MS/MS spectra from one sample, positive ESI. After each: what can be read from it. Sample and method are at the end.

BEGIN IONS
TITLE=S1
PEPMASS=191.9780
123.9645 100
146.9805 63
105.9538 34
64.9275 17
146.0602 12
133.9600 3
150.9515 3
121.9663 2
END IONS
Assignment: Candidate ion formulas, none certain: C5H6NO3S2+ (56% of fragment height). The first would be C5H5NO3S2 as [M+H]+. RT 3.4 min.

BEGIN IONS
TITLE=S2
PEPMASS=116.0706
70.0652 100 C4H8N+ pyrrolinium (proline/pyrrolidine immonium)
116.0707 21 C5H10NO2+ precursor
98.0966 5
88.0756 5 C4H10NO+
58.0655 4 C3H8N+
71.0492 2
74.0601 2
74.0235 2
END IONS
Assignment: [M+H]+ of C5H9NO2, probably Proline, O=C(O)C1CCCN1. RT 3.5 min.
Chance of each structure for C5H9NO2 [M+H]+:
Proline, O=C(O)C1CCCN1 (0.81)
something else (0.19)

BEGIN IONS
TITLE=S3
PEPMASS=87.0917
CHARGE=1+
87.0917 100 C4H11N2+ precursor
70.0652 42 C4H8N+
59.0607 5 C2H7N2+
END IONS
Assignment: Tentatively Piperazine, C1CNCCN1 (C4H10N2, [M+H]+). RT 3.5 min.
Chance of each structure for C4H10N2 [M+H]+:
Piperazine, C1CNCCN1 (0.63)
something else (0.37)

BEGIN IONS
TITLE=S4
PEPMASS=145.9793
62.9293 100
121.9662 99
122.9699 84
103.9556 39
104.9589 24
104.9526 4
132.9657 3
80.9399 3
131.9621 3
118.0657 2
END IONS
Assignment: Reads as inorganic or metal-containing ion. RT 3.6 min.

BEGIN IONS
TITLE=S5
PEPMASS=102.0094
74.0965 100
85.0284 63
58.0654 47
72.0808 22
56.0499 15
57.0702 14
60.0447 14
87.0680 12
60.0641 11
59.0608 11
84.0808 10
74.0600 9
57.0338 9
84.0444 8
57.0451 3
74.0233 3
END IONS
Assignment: No annotation. RT 3.5 min.

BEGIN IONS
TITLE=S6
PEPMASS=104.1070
104.1071 100 C5H14NO+ precursor
60.0811 28 C3H10N+
62.9293 17
58.0655 8 C3H8N+
87.0440 1
END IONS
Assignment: Tentatively Choline, C[N+](C)(C)CCO (C5H14NO, [M]+). Likely class: Organonitrogen compounds. RT 3.4 min.
Chance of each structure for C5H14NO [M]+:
Choline, C[N+](C)(C)CCO (0.65)
something else (0.35)

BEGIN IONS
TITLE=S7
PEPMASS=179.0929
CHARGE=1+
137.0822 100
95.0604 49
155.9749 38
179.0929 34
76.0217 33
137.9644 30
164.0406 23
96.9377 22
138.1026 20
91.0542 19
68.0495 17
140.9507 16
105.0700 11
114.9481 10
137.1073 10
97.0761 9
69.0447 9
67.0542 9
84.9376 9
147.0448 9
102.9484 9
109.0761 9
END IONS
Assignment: Tentative composition C8H11N4O+. RT 3.5 min.

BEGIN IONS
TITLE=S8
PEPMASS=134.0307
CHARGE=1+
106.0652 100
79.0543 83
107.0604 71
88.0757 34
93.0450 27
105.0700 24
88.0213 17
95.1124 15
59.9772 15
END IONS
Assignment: No confident match or formula. RT 3.5 min.

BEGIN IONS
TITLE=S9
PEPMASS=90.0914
72.0809 100 C4H10N+
90.0914 56 C4H12NO+ precursor
70.0652 9
72.0444 4
END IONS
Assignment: [M+H]+ of C4H11NO, probably Dimethylethanolamine, CN(C)CCO. RT 3.5 min.
Chance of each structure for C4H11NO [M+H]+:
Dimethylethanolamine, CN(C)CCO (0.77)
something else (0.23)

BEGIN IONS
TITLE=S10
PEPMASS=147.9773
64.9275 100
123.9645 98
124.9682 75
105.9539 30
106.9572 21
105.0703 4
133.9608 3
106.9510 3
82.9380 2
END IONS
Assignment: Reads as inorganic or metal-containing ion. RT 3.5 min.

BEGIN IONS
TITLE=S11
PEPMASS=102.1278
102.1278 100 C6H16N+ precursor
74.0965 19 C4H12N+
85.0284 13
58.0654 9 C3H8N+
72.0809 4 C4H10N+
60.0447 3
56.0499 3
57.0703 3 C4H9+
87.0680 3
84.0445 3
74.0601 2
59.0607 2
57.0338 2
60.0640 1
59.0732 1
84.0808 1
74.0238 1
END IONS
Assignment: Tentatively Triethylamine, CCN(CC)CC (C6H15N, [M+H]+). RT 3.5 min.
Chance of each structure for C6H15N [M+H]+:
Triethylamine, CCN(CC)CC (0.70)
hexylamine, CCCCCCN (0.05)
something else (0.25)

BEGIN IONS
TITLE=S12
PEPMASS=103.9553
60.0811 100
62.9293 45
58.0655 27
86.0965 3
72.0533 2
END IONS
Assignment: No confident match or formula. RT 3.6 min.

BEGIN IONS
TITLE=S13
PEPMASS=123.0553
123.0553 100 C6H7N2O+ precursor
80.0495 21 C5H6N+
95.0491 10
96.0444 6 C5H6NO+
106.0288 2 C6H4NO+
95.0602 1 C5H7N2+
81.0447 1 C4H5N2+
81.0699 1
53.0389 1 C4H5+
82.0650 1
67.0543 1 C5H7+
82.0526 1
END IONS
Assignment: [M+H]+ of C6H6N2O; a weak lead is Nicotinamide, NC(=O)c1cccnc1 or something close to it. Likely class: Pyridines and derivatives. RT 3.6 min.
Chance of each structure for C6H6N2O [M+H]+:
Nicotinamide, NC(=O)c1cccnc1 (0.41)
something else (0.59)

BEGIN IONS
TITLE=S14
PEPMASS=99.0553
99.0554 100 C4H7N2O+ precursor
82.0652 32
56.0498 29 C3H6N+
58.0291 13 C2H4NO+
81.0448 13 C4H5N2+
58.0655 10
57.0451 8 C2H5N2+
72.0444 5 C3H6NO+
71.0604 5 C3H7N2+
82.0288 3 C4H4NO+
54.0342 2 C3H4N+
55.0545 2
70.0651 2
71.0493 2
72.0807 1
81.0699 1
67.0417 1
69.0449 1
END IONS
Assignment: The ion is C4H7N2O+. RT 3.6 min.

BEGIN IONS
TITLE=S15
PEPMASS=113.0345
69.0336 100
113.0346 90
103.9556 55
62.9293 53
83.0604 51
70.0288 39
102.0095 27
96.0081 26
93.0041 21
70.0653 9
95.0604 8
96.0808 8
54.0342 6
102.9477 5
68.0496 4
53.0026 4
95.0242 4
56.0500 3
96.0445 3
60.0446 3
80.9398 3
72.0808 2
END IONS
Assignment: Likely formula C4H4N2O2 ([M+H]+, ion C4H5N2O2+). RT 3.5 min.

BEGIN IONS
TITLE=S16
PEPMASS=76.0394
76.0394 100 C2H6NO2+ precursor
59.0369 26
58.0291 23 C2H4NO+
58.0655 13
END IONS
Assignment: Likely formula C2H5NO2 ([M+H]+, ion C2H6NO2+). RT 3.4 min.
Chance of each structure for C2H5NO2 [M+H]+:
aci-nitroethane, CC=[N+]([O-])O (0.22)
Acetohydroxamic acid, CC(=O)NO (0.11)
N-hydroxy-N-methylformamide, CN(O)C=O (0.04)
N-methoxymethanimine oxide, C=[N+]([O-])OC (0.03)
something else (0.60)

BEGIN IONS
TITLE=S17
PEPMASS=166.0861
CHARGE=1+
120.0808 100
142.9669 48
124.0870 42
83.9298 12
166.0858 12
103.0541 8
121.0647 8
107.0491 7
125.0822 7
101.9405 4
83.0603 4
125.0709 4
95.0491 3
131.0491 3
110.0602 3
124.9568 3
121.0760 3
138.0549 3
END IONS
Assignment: Likely formula C9H11NO2 ([M+H]+, ion C9H12NO2+). RT 3.5 min.

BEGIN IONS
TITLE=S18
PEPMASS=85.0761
85.0761 100 C4H9N2+ precursor
68.0497 23 C4H6N+
58.0654 11 C3H8N+
58.0290 4
57.0450 4 C2H5N2+
56.0498 2 C3H6N+
57.0532 1
57.0338 1
END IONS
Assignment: Tentative composition C4H9N2+. A better scan would help confirm this. RT 3.4 min.

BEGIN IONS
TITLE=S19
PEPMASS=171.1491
171.1491 100 C9H19N2O+ precursor
72.0444 90 C3H6NO+
89.0709 83 C3H9N2O+
84.0444 30 C4H6NO+
83.0856 22 C6H11+
130.0500 20
55.0546 19 C4H7+
113.1072 7 C6H13N2+
94.0606 5
93.0577 5
72.0809 4 C4H10N+
92.0494 3
100.1120 3
93.0527 3
154.1340 3
121.9666 2
69.0701 2
END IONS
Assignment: Likely formula C9H18N2O ([M+H]+, ion C9H19N2O+). RT 3.6 min.
Chance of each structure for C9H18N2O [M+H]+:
3-Cyclohexyl-1,1-dimethylurea, CN(C)C(=O)NC1CCCCC1 (0.45)
something else (0.55)

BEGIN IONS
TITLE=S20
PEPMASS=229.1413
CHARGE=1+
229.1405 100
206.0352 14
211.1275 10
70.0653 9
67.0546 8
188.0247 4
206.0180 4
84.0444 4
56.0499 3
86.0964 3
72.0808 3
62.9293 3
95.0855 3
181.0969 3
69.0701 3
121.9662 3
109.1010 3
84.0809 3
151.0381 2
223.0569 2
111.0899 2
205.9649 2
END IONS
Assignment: Low-mass fragments fit 109.1010 C8H13+, 86.0964 C5H12N+, 84.0809 C5H10N+, 72.0808 C4H10N+, 70.0653 C4H8N+, 56.0499 C3H6N+. RT 3.5 min.

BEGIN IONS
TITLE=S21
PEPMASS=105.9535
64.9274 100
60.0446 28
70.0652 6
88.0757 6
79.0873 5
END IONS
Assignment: No annotation. RT 3.5 min.

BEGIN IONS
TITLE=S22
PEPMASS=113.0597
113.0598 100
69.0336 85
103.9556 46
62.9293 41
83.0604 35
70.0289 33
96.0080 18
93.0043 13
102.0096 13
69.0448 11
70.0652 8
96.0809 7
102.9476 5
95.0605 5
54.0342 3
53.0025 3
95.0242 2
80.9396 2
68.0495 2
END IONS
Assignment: The ion is C6H9O2+. A better scan would help confirm this. RT 3.5 min.

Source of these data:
Acquired on: Q Exactive
Sample: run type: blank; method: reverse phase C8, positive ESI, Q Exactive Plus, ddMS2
Data set: Mice GIMap Large-Intestine Positive
